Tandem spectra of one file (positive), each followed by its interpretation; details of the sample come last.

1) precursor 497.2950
	497.2920 (142) precursor
	495.2911 (103)
	495.2278 (50)
	494.2767 (78)
	480.2792 (56)
	479.2835 (394) C23H43O10+ (H2O lost)
	347.2076 (90)
	304.1878 (49)
	303.1790 (116) C15H27O6+ (C8H18O5 lost)
	277.1040 (49)
	259.1573 (48)
	217.1291 (71)
	216.1303 (241)
	215.1270 (999) C11H19O4+
	189.0940 (57)
	175.0822 (48)
	133.0841 (81)
	124.0788 (55)
Result: C23H45O11+; most likely C23H44O11 as [M+H]+. No structure assigned. This scan alone may not settle the call. Observed at 3.6 min.
Structure candidates for C23H44O11 [M+H]+, most likely first: 0.06 O=C(CCCCCCCC(=O)OCCOCCOCCOCCO)OCCOCCOCCO (in silico) | 0.04 O=C(O)CCCCCCCC(=O)OCCOCCOCCOCCOCCOCCOCCO (in silico) | 0.90 something else

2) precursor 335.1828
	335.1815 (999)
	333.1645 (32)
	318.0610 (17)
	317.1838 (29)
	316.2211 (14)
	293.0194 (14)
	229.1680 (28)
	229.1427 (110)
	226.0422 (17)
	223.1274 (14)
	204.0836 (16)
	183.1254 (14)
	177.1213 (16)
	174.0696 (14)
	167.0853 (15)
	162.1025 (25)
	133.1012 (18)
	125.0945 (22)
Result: Best ion formula, uncertain: C17H28NaO5+. This scan alone may not settle the call. Observed at 3.7 min.

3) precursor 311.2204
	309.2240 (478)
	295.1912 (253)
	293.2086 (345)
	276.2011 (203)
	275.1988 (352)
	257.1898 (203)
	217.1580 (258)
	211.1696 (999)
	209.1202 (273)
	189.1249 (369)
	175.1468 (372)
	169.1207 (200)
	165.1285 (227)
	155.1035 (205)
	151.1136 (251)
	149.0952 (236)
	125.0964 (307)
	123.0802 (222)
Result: Ion formula C18H31O4+; adduct and structure open. This scan alone may not settle the call. Observed at 3.7 min.

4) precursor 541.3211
	539.3037 (72)
	538.3223 (58)
	538.2793 (43)
	525.3116 (52)
	524.3139 (112)
	523.3140 (290)
	435.2695 (57)
	347.2084 (82)
	303.1801 (109) C15H27O6+
	259.1523 (142) C13H23O5+
	216.1302 (76)
	215.1270 (999) C11H19O4+
	197.1188 (40)
	155.1055 (38)
	137.0603 (55)
	133.0850 (118) C6H13O3+
	125.0950 (59) C8H13O+
	89.0589 (116) C4H9O2+
Result: Best ion formula, uncertain: C25H49O12+. This scan alone may not settle the call. Observed at 3.7 min.
Structure candidates for C25H48O12 [M+H]+, most likely first: 0.11 O=C(O)CCCCCCCC(=O)OCCOCCOCCOCCOCCOCCOCCOCCO (in silico) | 0.89 something else

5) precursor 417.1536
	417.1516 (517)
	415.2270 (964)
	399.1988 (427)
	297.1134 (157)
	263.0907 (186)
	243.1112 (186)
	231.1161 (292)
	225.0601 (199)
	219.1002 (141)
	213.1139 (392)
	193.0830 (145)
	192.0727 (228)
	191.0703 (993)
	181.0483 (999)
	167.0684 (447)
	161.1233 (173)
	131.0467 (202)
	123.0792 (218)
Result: Best ion formula, uncertain: C22H25O8+. This scan alone may not settle the call. Observed at 3.7 min.

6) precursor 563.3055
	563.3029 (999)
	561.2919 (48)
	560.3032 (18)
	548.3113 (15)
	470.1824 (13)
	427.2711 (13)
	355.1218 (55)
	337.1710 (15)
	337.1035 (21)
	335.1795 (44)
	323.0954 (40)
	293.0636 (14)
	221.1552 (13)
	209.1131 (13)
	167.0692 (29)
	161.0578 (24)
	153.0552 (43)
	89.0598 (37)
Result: Best ion formula, uncertain: C25H48NaO12+. Another ion of the same compound would help confirm this. Observed at 3.7 min.

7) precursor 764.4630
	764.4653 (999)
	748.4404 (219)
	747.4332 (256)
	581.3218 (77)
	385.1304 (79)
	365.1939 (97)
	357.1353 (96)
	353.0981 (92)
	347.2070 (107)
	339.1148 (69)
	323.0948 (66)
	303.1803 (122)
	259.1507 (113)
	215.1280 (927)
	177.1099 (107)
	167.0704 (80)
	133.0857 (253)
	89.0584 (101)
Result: Losses from the precursor: NH3 to 747.4332. Low-mass fragments fit 133.0857 C6H13O3+. Possible markers: 133.0857 (polyethylene glycol unit). Observed at 3.7 min.

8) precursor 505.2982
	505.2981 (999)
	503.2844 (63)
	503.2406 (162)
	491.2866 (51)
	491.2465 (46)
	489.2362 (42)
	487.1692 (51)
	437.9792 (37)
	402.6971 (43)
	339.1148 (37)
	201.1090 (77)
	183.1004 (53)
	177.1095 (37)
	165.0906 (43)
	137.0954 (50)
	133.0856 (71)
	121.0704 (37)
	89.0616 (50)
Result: Low-mass fragments fit 165.0906 C10H13O2+, 137.0954 C9H13O+, 133.0856 C6H13O3+. Possible markers: 133.0856 (polyethylene glycol unit). Observed at 3.7 min.

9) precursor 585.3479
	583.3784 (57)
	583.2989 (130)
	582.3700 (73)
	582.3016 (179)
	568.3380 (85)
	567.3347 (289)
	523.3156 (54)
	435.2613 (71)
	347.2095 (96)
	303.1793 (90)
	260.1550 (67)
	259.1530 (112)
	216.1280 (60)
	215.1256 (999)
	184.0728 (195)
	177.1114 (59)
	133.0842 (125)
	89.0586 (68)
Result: Best ion formula, uncertain: C27H53O13+. Another ion of the same compound would help confirm this. Much of the strong signal is not assigned to this ion. Observed at 3.7 min.

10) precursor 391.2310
	389.2209 (180)
	389.1898 (241)
	374.2283 (135)
	373.2181 (999) C20H31F2O4+ (H2O lost)
	355.2125 (220)
	262.1189 (774)
	245.1366 (615) C12H21O5+ (C8H12F2 lost)
	231.1196 (612)
	227.1310 (174)
	217.1429 (512) C11H21O4+ (C9H12F2O lost)
	213.1136 (212)
	203.1183 (131)
	189.1101 (166)
	175.0993 (113)
	157.0858 (184) C8H13O3+
	125.0947 (380) C8H13O+
	111.0793 (162) C7H11O+
	83.0872 (180)
Result: Tentatively Lubiprostone, CCCCC(F)(F)C1(O)CCC2C(CC(=O)C2CCCCCCC(=O)O)O1 (C20H32F2O5, [M+H]+). This scan alone may not settle the call. Observed at 3.7 min.
Structure candidates for C20H32F2O5 [M+H]+, most likely first: 0.52 Lubiprostone, CCCCC(F)(F)C1(O)CCC2C(CC(=O)C2CCCCCCC(=O)O)O1 | 0.04 CCCCC(F)(F)C1(O)CCC2C(CCCCCCC(=O)O)C(=O)C1C2O | 0.44 something else

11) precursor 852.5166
	852.5146 (999) precursor
	849.3949 (120)
	836.5012 (144)
	835.4941 (194)
	451.2635 (91)
	435.2557 (63) C21H39O9+
	347.2088 (152) C20H29NO4+•
	304.1733 (56) C14H26NO6+
	303.1770 (118)
	259.1517 (209) C13H23O5+
	239.1603 (56)
	216.1262 (158)
	215.1268 (854) C11H19O4+
	189.1117 (82) C9H17O4+
	171.1012 (57) C9H15O3+
	133.0859 (432) C6H13O3+
	101.0590 (81) C5H9O2+
	89.0602 (220) C4H9O2+
Result: Best ion formula, uncertain: C38H78NO19+. Observed at 3.8 min.
Structure candidates for C38H74O19 [M+NH4]+, most likely first: 0.16 O=C(O)CCCCCCCC(=O)OCCOCCOCCOCCOCCOCCOCCOCCOCCOCCOCCOCCOCCOCC(O)CO (in silico) | 0.84 something else

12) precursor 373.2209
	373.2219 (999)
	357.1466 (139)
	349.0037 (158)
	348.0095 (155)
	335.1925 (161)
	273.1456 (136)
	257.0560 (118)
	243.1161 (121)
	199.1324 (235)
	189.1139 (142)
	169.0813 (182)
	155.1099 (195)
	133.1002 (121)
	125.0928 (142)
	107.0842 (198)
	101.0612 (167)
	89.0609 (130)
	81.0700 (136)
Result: Best ion formula, uncertain: C19H33O7+. This scan alone may not settle the call. Observed at 3.8 min.

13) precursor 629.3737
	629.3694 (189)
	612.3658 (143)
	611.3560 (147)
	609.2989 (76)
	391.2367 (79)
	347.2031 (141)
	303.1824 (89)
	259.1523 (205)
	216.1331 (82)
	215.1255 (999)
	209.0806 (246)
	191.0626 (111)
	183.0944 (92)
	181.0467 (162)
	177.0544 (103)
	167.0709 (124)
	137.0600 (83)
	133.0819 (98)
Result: Ion formula C29H57O14+; adduct and structure open. This scan alone may not settle the call. Observed at 3.8 min.

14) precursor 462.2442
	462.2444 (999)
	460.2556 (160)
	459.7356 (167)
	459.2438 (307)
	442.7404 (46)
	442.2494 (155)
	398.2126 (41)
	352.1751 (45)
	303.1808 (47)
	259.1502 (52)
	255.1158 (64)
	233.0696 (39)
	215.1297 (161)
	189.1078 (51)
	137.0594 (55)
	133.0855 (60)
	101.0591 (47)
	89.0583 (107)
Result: Low-mass fragments fit 133.0855 C6H13O3+, 101.0591 C5H9O2+. Possible markers: 133.0855 (polyethylene glycol unit). Observed at 3.8 min.

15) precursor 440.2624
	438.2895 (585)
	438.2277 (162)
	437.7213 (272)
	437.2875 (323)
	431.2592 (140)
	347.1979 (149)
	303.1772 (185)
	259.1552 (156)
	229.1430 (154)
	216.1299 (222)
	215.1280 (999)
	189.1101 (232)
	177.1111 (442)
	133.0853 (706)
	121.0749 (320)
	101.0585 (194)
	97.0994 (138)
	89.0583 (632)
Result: Low-mass fragments fit 133.0853 C6H13O3+, 121.0749 C7H9N2+. Possible markers: 133.0853 (polyethylene glycol unit). Observed at 3.8 min.

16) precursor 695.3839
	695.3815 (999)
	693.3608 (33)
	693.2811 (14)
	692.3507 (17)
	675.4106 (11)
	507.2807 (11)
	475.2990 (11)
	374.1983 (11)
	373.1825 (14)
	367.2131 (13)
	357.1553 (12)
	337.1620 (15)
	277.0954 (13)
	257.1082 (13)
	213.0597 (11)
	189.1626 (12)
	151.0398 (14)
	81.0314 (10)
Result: Best ion formula, uncertain: C31H60NaO15+. Another ion of the same compound would help confirm this. Observed at 3.8 min.

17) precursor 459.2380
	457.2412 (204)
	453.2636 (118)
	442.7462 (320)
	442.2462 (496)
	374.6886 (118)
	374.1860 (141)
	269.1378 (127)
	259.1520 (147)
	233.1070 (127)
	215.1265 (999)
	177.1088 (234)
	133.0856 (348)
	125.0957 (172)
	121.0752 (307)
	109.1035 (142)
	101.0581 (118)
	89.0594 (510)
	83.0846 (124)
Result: Low-mass fragments fit 133.0856 C6H13O3+, 125.0957 C8H13O+, 121.0752 C7H9N2+, 89.0594 C4H9O2+, 83.0846 C6H11+. Possible markers: 133.0856 (polyethylene glycol unit), 89.0594 (polyethylene glycol unit). Observed at 3.8 min.

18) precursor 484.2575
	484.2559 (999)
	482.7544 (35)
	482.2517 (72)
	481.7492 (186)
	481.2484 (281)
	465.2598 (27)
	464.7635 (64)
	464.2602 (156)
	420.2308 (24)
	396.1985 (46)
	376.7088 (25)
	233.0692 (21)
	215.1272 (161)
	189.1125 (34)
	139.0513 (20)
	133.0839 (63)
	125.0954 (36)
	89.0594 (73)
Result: Low-mass fragments fit 125.0954 C8H13O+, 89.0594 C4H9O2+. Possible markers: 89.0594 (polyethylene glycol unit). Observed at 3.8 min.

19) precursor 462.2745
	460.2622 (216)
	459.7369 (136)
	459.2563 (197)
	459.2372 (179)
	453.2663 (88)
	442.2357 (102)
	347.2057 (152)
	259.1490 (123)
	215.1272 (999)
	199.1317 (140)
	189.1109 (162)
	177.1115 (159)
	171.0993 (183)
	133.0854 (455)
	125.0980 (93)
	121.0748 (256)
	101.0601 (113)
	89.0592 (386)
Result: Low-mass fragments fit 133.0854 C6H13O3+, 121.0748 C7H9N2+, 89.0592 C4H9O2+. Possible markers: 133.0854 (polyethylene glycol unit), 89.0592 (polyethylene glycol unit). Observed at 3.8 min.

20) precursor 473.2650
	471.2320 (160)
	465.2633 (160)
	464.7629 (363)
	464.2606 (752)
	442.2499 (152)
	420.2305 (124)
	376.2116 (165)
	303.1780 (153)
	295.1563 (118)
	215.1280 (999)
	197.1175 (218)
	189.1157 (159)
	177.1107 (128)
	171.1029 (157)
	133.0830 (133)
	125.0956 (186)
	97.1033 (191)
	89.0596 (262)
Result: Low-mass fragments fit 125.0956 C8H13O+, 89.0596 C4H9O2+. Possible markers: 89.0596 (polyethylene glycol unit). Observed at 3.8 min.

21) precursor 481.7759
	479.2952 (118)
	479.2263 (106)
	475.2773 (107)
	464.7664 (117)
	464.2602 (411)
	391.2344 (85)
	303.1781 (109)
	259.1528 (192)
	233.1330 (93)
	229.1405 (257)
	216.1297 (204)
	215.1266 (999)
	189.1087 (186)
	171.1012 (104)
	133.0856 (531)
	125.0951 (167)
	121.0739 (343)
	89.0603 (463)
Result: Low-mass fragments fit 171.1012 C9H15O3+, 133.0856 C6H13O3+. Possible markers: 133.0856 (polyethylene glycol unit). Observed at 3.8 min.

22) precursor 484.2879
	482.2599 (101)
	481.7486 (211)
	481.2483 (290)
	475.2815 (128)
	464.2615 (156)
	391.2291 (111) C19H35O8+ (C6H7N lost)
	347.2051 (123) C17H31O7+ (C8H11NO lost)
	303.1835 (184)
	259.1537 (177) C13H23O5+
	229.1436 (114)
	216.1323 (131)
	215.1268 (999) C11H19O4+
	189.1098 (180)
	177.1118 (206) C8H17O4+
	171.1029 (216) C12H13N+•
	133.0854 (485) C6H13O3+
	121.0742 (326)
	89.0585 (438) C4H9O2+
Result: Best ion formula, uncertain: C25H42NO8+. This scan alone may not settle the call. Observed at 3.9 min.

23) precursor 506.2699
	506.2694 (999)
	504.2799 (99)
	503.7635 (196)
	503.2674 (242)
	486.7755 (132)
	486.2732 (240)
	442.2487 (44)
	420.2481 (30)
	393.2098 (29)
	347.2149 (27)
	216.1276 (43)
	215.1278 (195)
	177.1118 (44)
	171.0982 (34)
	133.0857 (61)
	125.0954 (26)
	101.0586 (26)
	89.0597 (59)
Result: Low-mass fragments fit 133.0857 C6H13O3+, 125.0954 C8H13O+, 89.0597 C4H9O2+. Possible markers: 133.0857 (polyethylene glycol unit), 89.0597 (polyethylene glycol unit). Observed at 3.9 min.

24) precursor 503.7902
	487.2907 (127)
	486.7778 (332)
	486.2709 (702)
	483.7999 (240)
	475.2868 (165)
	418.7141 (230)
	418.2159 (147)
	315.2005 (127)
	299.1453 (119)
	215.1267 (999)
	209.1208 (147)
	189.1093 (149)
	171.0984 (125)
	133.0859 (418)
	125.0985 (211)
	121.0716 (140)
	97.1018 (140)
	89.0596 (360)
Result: Low-mass fragments fit 133.0859 C6H13O3+, 89.0596 C4H9O2+. Possible markers: 133.0859 (polyethylene glycol unit), 89.0596 (polyethylene glycol unit). Observed at 3.9 min.

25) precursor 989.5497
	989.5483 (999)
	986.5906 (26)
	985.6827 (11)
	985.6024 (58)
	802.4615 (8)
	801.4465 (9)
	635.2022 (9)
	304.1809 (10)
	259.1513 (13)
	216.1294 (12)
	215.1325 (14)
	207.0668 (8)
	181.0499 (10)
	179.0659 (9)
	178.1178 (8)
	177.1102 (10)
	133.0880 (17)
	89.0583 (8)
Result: Best ion formula, uncertain: C46H85O22+. Another ion of the same compound would help confirm this. Observed at 3.9 min.
